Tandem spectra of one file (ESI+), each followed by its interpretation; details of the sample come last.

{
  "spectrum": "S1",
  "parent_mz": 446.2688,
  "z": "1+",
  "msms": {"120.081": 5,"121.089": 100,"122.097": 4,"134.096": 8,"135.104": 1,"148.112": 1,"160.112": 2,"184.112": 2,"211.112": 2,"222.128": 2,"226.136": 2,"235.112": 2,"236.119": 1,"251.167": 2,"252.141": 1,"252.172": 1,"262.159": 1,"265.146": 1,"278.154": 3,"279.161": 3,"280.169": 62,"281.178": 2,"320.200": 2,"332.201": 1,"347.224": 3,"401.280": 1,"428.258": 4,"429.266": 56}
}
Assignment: Tentatively CN(C)c1ccc(C2CC3(C)C(CCC3(O)C#CCO)C3CCC4=CC(=O)CCC4=C23)cc1 or a related isomer (C29H35NO3, [M+H]+). RT = 5.3 min.
Peak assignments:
  429.266: C29H35NO2+•
  280.169: C19H22NO+
  134.096: C9H12N+
  121.089: C8H11N+•
  120.081: C8H10N+
Chance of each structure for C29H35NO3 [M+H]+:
  CN(C)c1ccc(C2CC3(C)C(CCC3(O)C#CCO)C3CCC4=CC(=O)CCC4=C23)cc1 (0.16)
  CC#CC1(O)CCC2C3CCC4=CC(=O)CCC4=C3C(c3ccc([N+](C)(C)[O-])cc3)CC21C (0.13)
  CC#CC1(O)CCC2C3CCC4=CC(=O)CCC4=C3C(c3ccc(N(C)C)cc3)OCC21C (0.05)
  CC#CC1(O)OCCC2C3CCC4=CC(=O)CCC4=C3C(c3ccc(N(C)C)cc3)CC21C (0.03)
  CN(C)c1ccc(C2CC3(C)C(CCC34CCC(=O)O4)C3CCC4=CC(=O)CCC4=C23)cc1 (0.03)
  something else (0.60)

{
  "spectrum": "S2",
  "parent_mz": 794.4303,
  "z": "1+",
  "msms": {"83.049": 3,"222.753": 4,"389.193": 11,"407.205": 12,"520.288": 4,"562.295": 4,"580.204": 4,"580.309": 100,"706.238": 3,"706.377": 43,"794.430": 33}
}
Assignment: Tentatively Leucomycin A5, CCCC(=O)OC1C(C)OC(OC2C(C)OC(OC3C(CC=O)CC(C)C(O)C=CC=CCC(C)OC(=O)CC(O)C3OC)C(O)C2N(C)C)CC1(C)O or a related isomer (C39H65NO14, [M+Na]+). RT = 5.5 min.
Peak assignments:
  794.430: C39H65NNaO14+ (precursor)
  706.377: C35H57NNaO12+
  580.309: C28H47NNaO10+
  389.193: C20H30NaO6+
Chance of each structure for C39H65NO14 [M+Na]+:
  CCCC(=O)OC1(C)CC(OC2C(C)OC(OC3C(CC=O)CC(C)C(O)C=CC=CCC(C)OC(=O)CC(O)C3OC)C(O)C2N(C)C)OC(C)C1O (0.08)
  Leucomycin A5, CCCC(=O)OC1C(C)OC(OC2C(C)OC(OC3C(CC=O)CC(C)C(O)C=CC=CCC(C)OC(=O)CC(O)C3OC)C(O)C2N(C)C)CC1(C)O (0.07)
  something else (0.85)

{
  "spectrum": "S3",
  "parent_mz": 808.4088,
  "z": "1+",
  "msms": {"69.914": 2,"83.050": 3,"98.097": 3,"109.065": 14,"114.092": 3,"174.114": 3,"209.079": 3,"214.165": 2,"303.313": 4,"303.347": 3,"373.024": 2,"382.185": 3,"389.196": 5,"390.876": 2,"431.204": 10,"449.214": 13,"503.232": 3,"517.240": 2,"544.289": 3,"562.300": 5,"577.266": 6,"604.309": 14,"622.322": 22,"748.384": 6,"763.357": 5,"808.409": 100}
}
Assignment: Tentatively Leucomycin A8, COC1C(OC(C)=O)CC(=O)OC(C)CC=CC=CC(O)C(C)CC(CC=O)C1OC1OC(C)C(OC2CC(C)(O)C(OC(C)=O)C(C)O2)C(N(C)C)C1O or a related isomer (C39H63NO15, [M+Na]+). RT = 5.4 min.
Peak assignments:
  808.409: C39H63NNaO15+ (precursor)
  604.309: C30H47NNaO10+
  577.266: C30H41O11+
  517.240: C26H38NaO9+
  503.232: C20H39O14+
  449.214: C22H34NaO8+
  431.204: C22H32NaO7+
  389.196: C22H29O6+
  209.079: C9H14NaO4+
  174.114: C8H16NO3+
  114.092: C6H12NO+
  109.065: C7H9O+
  98.097: C6H12N+
  83.050: C5H7O+
Chance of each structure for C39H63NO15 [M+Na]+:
  Leucomycin A8, COC1C(OC(C)=O)CC(=O)OC(C)CC=CC=CC(O)C(C)CC(CC=O)C1OC1OC(C)C(OC2CC(C)(O)C(OC(C)=O)C(C)O2)C(N(C)C)C1O (0.25)
  COC1C(O)CC(=O)OC(C)CC=CC=CC(OC(C)=O)C(C)CC(CC=O)C1OC1OC(C)C(OC2CC(C)(O)C(OC(C)=O)C(C)O2)C(N(C)C)C1O (0.15)
  COC1C(OC(C)=O)CC(=O)OC(C)CC=CC=CC(O)C(C)CC(CC=O)C1OC1OC(C)C(OC2CC(C)(OC(C)=O)C(O)C(C)O2)C(N(C)C)C1O (0.12)
  something else (0.48)

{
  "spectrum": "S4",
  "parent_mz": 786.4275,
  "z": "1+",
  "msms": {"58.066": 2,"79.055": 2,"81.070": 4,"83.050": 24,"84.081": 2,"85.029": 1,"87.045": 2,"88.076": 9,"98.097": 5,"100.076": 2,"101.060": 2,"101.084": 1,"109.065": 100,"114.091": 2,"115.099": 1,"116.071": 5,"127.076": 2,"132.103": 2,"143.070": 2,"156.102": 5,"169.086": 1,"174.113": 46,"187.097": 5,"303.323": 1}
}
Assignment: Likely formula C39H63NO15 ([M+H]+, ion C39H64NO15+). RT = 5.4 min.
Peak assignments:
  187.097: C9H15O4+
  174.113: C8H16NO3+
  156.102: C8H14NO2+
  116.071: C5H10NO2+
  109.065: C7H9O+
  98.097: C6H12N+
  88.076: C4H10NO+
  83.050: C5H7O+
  81.070: C6H9+
Chance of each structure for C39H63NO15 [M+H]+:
  Leucomycin A8, COC1C(OC(C)=O)CC(=O)OC(C)CC=CC=CC(O)C(C)CC(CC=O)C1OC1OC(C)C(OC2CC(C)(O)C(OC(C)=O)C(C)O2)C(N(C)C)C1O (0.30)
  COC1C(O)CC(=O)OC(C)CC=CC=CC(OC(C)=O)C(C)CC(CC=O)C1OC1OC(C)C(OC2CC(C)(O)C(OC(C)=O)C(C)O2)C(N(C)C)C1O (0.06)
  something else (0.64)

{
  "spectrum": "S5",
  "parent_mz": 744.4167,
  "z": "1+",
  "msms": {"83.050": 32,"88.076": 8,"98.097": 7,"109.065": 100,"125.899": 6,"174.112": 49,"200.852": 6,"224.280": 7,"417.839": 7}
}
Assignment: Tentatively Leucomycin A9, COC1C(O)CC(=O)OC(C)CC=CC=CC(O)C(C)CC(CC=O)C1OC1OC(C)C(OC2CC(C)(O)C(OC(C)=O)C(C)O2)C(N(C)C)C1O (C37H61NO14, [M+H]+). RT = 5.5 min.
Peak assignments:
  174.112: C8H16NO3+
  109.065: C7H9O+
  98.097: C6H12N+
  88.076: C4H10NO+
  83.050: C5H7O+
Chance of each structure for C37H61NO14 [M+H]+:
  Leucomycin A9, COC1C(O)CC(=O)OC(C)CC=CC=CC(O)C(C)CC(CC=O)C1OC1OC(C)C(OC2CC(C)(O)C(OC(C)=O)C(C)O2)C(N(C)C)C1O (0.66)
  COC1C(OC(C)=O)CC(=O)OC(C)CC=CC=CC(O)C(C)CC(CC=O)C1OC1OC(C)C(OC2CC(C)(O)C(O)C(C)O2)C(N(C)C)C1O (0.04)
  something else (0.30)

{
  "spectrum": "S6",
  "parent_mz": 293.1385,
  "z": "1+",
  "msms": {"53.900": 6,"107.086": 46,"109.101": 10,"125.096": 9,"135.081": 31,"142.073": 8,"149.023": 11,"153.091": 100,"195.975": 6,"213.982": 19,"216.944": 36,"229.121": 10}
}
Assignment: Likely formula C16H20O5 ([M+H]+, ion C16H21O5+). RT = 5.5 min.
Peak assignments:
  153.091: C9H13O2+
  149.023: C8H5O3+
  135.081: C9H11O+
  125.096: C8H13O+
  109.101: C8H13+
  107.086: C8H11+

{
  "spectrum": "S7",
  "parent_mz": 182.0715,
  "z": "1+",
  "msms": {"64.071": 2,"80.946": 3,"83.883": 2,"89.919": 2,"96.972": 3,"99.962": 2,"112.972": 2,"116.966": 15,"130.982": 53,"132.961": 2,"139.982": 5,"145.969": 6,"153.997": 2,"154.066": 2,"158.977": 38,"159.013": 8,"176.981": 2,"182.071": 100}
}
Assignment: Likely inorganic or metal-containing ion. RT = 5.4 min

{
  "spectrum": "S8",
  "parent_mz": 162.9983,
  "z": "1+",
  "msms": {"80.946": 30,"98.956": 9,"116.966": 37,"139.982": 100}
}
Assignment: Likely inorganic or metal-containing ion. RT = 5.6 min

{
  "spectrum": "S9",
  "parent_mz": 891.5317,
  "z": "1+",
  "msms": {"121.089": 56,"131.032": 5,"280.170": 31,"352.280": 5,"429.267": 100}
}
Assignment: Ion formula probably C58H71N2O6+. Another ion of the same compound would help confirm this. RT = 5.4 min.
Peak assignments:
  429.267: C29H35NO2+•
  280.170: C19H22NO+
  121.089: C8H11N+•

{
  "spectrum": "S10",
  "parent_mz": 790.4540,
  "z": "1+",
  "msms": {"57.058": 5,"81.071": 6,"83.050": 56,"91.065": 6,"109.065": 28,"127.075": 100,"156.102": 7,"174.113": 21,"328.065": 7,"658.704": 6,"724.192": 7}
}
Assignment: Likely formula C39H67NO15 ([M+H]+, ion C39H68NO15+). RT = 5.4 min.
Peak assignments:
  174.113: C8H16NO3+
  156.102: C8H14NO2+
  127.075: C7H11O2+
  109.065: C7H9O+
  83.050: C5H7O+
  81.071: C6H9+

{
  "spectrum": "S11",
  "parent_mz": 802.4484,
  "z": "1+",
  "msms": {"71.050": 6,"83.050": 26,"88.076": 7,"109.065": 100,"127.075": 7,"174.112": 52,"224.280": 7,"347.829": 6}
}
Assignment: Ion formula probably C40H66NO15+. The selected precursor is its M+2 isotope peak. RT = 5.5 min

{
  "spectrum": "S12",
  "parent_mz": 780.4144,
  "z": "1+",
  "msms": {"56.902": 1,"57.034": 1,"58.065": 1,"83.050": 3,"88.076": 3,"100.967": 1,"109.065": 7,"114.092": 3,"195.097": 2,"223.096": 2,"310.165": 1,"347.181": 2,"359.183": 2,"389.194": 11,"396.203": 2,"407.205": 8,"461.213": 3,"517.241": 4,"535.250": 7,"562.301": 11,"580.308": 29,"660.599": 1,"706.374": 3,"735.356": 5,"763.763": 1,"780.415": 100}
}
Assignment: [M+Na]+ of C38H63NO14, probably Leucomycin A7, CCC(=O)OC1C(C)OC(OC2C(C)OC(OC3C(CC=O)CC(C)C(O)C=CC=CCC(C)OC(=O)CC(O)C3OC)C(O)C2N(C)C)CC1(C)O. RT = 5.5 min.
Peak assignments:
  780.415: C38H63NNaO14+ (precursor)
  735.356: C36H56NaO14+
  580.308: C28H47NNaO10+
  535.250: C26H40NaO10+
  517.241: C26H38NaO9+
  407.205: C20H32NaO7+
  396.203: C20H30NO7+
  389.194: C20H30NaO6+
  359.183: C19H28NaO5+
  347.181: C27H23+
  310.165: C16H24NO5+
  223.096: C12H15O4+
  114.092: C6H12NO+
  109.065: C7H9O+
  88.076: C4H10NO+
  83.050: C5H7O+
  58.065: C3H8N+
  57.034: C3H5O+
Chance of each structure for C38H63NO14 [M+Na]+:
  Leucomycin A7, CCC(=O)OC1C(C)OC(OC2C(C)OC(OC3C(CC=O)CC(C)C(O)C=CC=CCC(C)OC(=O)CC(O)C3OC)C(O)C2N(C)C)CC1(C)O (0.71)
  something else (0.29)

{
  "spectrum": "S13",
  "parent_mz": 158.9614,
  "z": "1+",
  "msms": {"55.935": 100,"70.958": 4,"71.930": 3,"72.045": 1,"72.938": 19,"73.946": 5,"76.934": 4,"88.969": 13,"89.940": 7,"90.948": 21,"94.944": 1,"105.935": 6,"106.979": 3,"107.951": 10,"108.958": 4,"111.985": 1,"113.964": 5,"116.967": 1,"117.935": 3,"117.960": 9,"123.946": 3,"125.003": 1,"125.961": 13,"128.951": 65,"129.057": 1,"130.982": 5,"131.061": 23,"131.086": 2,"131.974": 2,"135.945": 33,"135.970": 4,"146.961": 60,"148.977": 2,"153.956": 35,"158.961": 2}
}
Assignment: Likely inorganic or metal-containing ion. RT = 5.5 min

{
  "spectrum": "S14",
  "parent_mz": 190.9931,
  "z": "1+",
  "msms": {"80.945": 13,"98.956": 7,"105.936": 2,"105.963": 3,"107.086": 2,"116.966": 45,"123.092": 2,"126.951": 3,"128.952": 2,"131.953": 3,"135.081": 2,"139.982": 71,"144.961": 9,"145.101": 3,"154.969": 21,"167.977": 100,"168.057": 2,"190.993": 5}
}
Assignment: Likely inorganic or metal-containing ion. RT = 5.5 min

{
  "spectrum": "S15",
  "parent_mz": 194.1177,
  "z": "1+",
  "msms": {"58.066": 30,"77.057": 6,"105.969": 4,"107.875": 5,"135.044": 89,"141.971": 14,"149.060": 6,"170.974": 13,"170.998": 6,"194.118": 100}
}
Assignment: Tentatively (4-carboxyphenyl)methyl-trimethylazanium, C[N+](C)(C)Cc1ccc(C(=O)O)cc1 (C11H16NO2, [M]+). RT = 5.6 min.
Peak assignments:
  194.118: C11H16NO2+ (precursor)
  149.060: C9H9O2+
  135.044: C8H7O2+
  58.066: C3H8N+
Chance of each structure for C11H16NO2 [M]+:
  (4-carboxyphenyl)methyl-trimethylazanium, C[N+](C)(C)Cc1ccc(C(=O)O)cc1 (0.54)
  (3-carboxyphenyl)methyl-trimethylazanium, C[N+](C)(C)Cc1cccc(C(=O)O)c1 (0.06)
  something else (0.40)

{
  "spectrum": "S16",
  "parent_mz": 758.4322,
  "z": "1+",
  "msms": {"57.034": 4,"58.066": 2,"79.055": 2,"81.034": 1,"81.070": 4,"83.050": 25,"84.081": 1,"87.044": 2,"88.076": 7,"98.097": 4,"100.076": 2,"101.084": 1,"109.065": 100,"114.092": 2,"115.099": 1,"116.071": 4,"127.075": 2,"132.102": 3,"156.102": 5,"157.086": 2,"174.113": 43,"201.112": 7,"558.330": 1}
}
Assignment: Tentatively Leucomycin A7, CCC(=O)OC1C(C)OC(OC2C(C)OC(OC3C(CC=O)CC(C)C(O)C=CC=CCC(C)OC(=O)CC(O)C3OC)C(O)C2N(C)C)CC1(C)O (C38H63NO14, [M+H]+). RT = 5.5 min.
Peak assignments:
  201.112: C10H17O4+
  174.113: C8H16NO3+
  156.102: C8H14NO2+
  116.071: C5H10NO2+
  109.065: C7H9O+
  98.097: C6H12N+
  88.076: C4H10NO+
  83.050: C5H7O+
  57.034: C3H5O+
Chance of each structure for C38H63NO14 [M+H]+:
  Leucomycin A7, CCC(=O)OC1C(C)OC(OC2C(C)OC(OC3C(CC=O)CC(C)C(O)C=CC=CCC(C)OC(=O)CC(O)C3OC)C(O)C2N(C)C)CC1(C)O (0.69)
  something else (0.31)

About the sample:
Mass spectrometer: Q Exactive HF
Preparation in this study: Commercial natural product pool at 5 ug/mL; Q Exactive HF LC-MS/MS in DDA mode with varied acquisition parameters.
This injection: dose: 5 ug/mL; material: commercial natural products pool; method: DDA, MS2 resolution 15K
Study: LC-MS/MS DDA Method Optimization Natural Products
Keywords: Natural compounds, Parameters, DDA
Repository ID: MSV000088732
